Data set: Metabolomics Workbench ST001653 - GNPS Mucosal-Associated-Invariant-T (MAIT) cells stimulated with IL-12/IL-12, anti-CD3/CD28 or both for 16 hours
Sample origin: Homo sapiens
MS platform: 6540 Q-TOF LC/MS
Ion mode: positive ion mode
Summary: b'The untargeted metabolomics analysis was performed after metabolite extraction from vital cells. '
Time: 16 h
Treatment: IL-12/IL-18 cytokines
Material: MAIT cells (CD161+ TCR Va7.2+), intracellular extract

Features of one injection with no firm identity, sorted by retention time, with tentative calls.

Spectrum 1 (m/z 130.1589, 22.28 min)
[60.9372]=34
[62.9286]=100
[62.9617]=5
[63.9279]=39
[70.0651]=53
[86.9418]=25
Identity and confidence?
Composition C8H20N+; not identified further. A better scan would help confirm this. Some main peaks are unassigned, so the spectrum may be mixed.

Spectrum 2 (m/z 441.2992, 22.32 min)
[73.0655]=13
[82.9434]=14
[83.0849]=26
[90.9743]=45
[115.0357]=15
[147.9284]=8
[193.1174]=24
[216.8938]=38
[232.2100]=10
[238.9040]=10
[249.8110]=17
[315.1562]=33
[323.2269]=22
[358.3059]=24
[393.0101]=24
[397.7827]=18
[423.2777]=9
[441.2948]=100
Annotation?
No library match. No confident formula.

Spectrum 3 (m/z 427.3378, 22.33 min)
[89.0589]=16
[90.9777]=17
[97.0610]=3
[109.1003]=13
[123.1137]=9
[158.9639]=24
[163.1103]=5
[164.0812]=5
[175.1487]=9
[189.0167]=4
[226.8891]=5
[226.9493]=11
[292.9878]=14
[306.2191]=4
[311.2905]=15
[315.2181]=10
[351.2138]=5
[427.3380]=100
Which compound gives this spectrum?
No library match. No confident formula.

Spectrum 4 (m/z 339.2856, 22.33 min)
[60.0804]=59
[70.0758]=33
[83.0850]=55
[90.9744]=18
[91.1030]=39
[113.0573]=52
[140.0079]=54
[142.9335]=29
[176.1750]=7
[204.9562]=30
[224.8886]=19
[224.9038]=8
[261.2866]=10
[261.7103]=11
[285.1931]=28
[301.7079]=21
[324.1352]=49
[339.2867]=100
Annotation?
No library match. No confident formula.

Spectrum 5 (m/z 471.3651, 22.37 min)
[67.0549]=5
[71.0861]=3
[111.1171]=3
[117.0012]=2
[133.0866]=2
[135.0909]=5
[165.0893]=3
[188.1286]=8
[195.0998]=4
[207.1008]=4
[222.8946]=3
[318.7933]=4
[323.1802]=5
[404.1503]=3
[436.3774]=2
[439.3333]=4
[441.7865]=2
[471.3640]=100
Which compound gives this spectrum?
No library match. No confident formula.

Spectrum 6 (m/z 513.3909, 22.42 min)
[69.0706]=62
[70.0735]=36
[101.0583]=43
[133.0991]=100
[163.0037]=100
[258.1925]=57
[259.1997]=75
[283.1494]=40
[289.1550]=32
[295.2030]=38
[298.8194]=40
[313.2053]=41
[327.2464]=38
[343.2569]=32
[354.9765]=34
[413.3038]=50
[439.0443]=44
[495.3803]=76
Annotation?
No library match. No confident formula. Losses from the precursor: H2O to 495.3803.

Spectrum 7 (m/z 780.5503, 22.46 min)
[67.0543]=1 "C5H7+"
[86.0959]=7 "C5H12N+"
[135.1161]=2 "C10H15+"
[146.9813]=20 "C2H5NaO4P+"
[184.0745]=5 "C12H10NO+"
[366.2045]=2
[577.5173]=2
[597.4828]=5
[598.4896]=3 "C33H70NNaO4P+ (C9H10O4 lost)"
[599.5010]=11
[600.5015]=4
[721.4775]=14 "C39H71NaO8P+ (C3H9N lost)"
[722.4799]=7
[723.4931]=36 "C39H73NaO8P+ (C3H7N lost)"
[724.4961]=14
[780.5495]=100 "C42H80NNaO8P+ (precursor)"
What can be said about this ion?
Tentatively the lipid PC 34:2 (C42H80NO8P, [M+Na]+).

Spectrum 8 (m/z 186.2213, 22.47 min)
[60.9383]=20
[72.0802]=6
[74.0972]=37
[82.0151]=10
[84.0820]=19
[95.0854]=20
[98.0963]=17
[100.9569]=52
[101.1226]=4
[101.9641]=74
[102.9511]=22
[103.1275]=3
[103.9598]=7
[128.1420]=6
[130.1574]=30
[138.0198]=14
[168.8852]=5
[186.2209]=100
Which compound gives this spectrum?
Composition C12H28N+; not identified further. A better scan would help confirm this. Some main peaks are unassigned, so the spectrum may be mixed.

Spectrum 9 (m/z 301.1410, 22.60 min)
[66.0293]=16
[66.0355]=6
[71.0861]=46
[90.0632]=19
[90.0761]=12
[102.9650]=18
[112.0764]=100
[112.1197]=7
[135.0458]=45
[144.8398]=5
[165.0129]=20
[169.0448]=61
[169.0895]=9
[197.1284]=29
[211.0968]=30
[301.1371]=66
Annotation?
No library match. No confident formula.

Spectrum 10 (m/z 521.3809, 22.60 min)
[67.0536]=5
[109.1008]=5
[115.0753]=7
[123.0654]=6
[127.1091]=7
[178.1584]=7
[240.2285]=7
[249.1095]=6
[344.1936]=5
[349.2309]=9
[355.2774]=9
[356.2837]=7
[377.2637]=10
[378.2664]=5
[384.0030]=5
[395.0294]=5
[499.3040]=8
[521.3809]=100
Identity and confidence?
Best ion formula, uncertain: C29H54NaO6+.

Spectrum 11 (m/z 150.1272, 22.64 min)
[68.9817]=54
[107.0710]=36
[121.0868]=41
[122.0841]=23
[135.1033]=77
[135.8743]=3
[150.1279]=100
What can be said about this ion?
Best ion formula, uncertain: C10H16N+.

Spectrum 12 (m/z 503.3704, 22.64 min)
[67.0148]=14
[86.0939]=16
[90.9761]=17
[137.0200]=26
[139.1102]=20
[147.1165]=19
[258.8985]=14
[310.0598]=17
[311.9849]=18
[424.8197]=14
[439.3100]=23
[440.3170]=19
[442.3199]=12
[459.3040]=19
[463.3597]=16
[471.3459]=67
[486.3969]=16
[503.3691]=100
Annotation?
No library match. No confident formula. Losses from the precursor: CH4O to 471.3459.

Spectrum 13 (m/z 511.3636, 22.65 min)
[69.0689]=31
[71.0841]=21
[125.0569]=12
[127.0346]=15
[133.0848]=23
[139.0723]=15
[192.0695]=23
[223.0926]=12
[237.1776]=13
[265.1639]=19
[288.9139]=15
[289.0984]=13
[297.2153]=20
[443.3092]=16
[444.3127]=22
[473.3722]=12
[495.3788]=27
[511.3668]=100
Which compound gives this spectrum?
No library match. No confident formula.

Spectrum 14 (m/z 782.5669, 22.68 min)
[86.0965]=6 "C5H12N+"
[87.0986]=1
[95.0862]=2 "C7H11+"
[146.9813]=7 "C2H5NaO4P+"
[184.0692]=1
[233.1738]=1 "C12H25O4+"
[274.1758]=1 "C15H25NNaO2+"
[307.2579]=1
[577.5176]=3
[599.5016]=8
[600.5024]=2
[601.4965]=1
[682.8724]=1
[723.4943]=16 "C39H73NaO8P+ (C3H9N lost)"
[724.4965]=7
[725.4997]=1
[748.4355]=1
[782.5656]=100 "C42H82NNaO8P+ (precursor)"
Identity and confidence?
Probably PC 34:1, C42H82NO8P, as [M+Na]+.

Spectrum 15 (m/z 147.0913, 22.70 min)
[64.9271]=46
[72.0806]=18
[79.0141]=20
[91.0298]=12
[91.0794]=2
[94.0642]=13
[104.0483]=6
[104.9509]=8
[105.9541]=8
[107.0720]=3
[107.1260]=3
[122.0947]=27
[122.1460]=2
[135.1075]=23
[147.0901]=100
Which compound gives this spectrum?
Best ion formula, uncertain: C9H11N2+. A better scan would help confirm this.

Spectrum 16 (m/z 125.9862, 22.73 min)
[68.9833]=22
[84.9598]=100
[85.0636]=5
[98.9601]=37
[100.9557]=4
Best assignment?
Likely inorganic or metal-containing ion.

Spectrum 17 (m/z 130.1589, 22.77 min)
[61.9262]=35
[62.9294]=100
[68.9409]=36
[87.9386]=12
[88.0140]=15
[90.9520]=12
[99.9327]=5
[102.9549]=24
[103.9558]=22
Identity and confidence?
Best ion formula, uncertain: C8H20N+. A better scan would help confirm this. Some main peaks are unassigned, so the spectrum may be mixed.

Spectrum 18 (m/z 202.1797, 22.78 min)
[62.0591]=56 "C2H8NO+ (C9H16O lost)"
[84.9564]=21
[85.0309]=4
[85.0653]=70 "C5H9O+ (C6H15NO lost)"
[102.9821]=5
[202.1786]=100 "C11H24NO2+ (precursor)"
What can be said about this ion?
Likely formula C11H23NO2 ([M+H]+, ion C11H24NO2+).
Ranked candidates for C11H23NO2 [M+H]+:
  4-Hydroxy-1-(2-hydroxyethyl)-2,2,6,6-tetramethylpiperidine, CC1(C)CC(O)CC(C)(C)N1CCO: 28%
  something else: 72%

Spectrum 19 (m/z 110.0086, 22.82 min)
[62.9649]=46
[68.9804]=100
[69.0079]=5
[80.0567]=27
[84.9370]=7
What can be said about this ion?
Likely inorganic or metal-containing ion.

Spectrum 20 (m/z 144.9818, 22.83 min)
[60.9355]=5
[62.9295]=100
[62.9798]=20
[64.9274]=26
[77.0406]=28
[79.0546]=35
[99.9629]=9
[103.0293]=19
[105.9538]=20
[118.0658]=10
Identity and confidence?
Likely inorganic or metal-containing ion.

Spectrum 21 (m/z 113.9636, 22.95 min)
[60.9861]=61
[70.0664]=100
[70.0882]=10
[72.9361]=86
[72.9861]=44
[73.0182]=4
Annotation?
Likely inorganic or metal-containing ion.

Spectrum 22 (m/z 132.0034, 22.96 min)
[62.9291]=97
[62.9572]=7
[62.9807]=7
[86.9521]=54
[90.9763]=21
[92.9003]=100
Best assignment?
Likely inorganic or metal-containing ion.

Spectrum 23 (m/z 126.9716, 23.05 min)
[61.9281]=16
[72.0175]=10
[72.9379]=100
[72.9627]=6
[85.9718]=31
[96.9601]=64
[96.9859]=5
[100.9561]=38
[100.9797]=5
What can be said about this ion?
Likely inorganic or metal-containing ion.

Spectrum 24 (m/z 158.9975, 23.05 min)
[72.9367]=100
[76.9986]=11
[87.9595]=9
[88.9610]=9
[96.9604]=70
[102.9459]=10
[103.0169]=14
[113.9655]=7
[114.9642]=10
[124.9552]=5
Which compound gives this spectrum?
Likely inorganic or metal-containing ion.

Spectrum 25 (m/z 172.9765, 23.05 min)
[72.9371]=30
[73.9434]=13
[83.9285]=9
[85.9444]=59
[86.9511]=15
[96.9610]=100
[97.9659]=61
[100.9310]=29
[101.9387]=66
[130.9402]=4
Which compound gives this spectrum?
Likely inorganic or metal-containing ion.
